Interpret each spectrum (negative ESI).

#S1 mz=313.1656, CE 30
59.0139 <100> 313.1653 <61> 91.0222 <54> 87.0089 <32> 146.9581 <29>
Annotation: Ion formula C16H25O6-; adduct and structure open. This scan alone may not settle the call. The spectrum may be mixed. Elutes at 760 s.
Peaks: 59.0139 = C2H3O2-; 87.0089 = C3H3O3-; 313.1653 = precursor

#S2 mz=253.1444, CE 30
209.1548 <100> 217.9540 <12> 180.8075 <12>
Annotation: Likely formula C14H22O4 ([M-H]-, ion C14H21O4-). The spectrum may be mixed. Elutes at 761 s.
Structure candidates for C14H22O4 [M-H]-, most likely first: C=C1C(=O)OC(CCCCCCCC)C1C(=O)O 0.26; 4-methyl-2-octyl-5-oxo-2H-furan-3-carboxylic acid, CCCCCCCCC1OC(=O)C(C)=C1C(=O)O 0.03; other 0.71
Peaks: 209.1548 = C13H21O2- loss of CO2

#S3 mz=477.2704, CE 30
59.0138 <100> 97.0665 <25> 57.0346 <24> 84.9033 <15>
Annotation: Best ion formula, uncertain: C23H41O10-. This ion alone may not settle the call. The spectrum may be mixed. Elutes at 761 s.
Peaks: 57.0346 = C3H5O-; 59.0138 = C2H3O2-; 97.0665 = C6H9O-

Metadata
Source: Caenorhabditis elegans
MS platform: Thermo Orbitrap ID-X Tribrid
Preparation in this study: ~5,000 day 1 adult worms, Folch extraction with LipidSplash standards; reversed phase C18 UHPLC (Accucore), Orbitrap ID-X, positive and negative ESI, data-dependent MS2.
This injection: medium: NGM plates with OP50, 51 mM NaCl; method: negative mode lipidomics, C18; time: day 1 adult; genotype: wild type; material: whole worms (day 1 adults)
Title: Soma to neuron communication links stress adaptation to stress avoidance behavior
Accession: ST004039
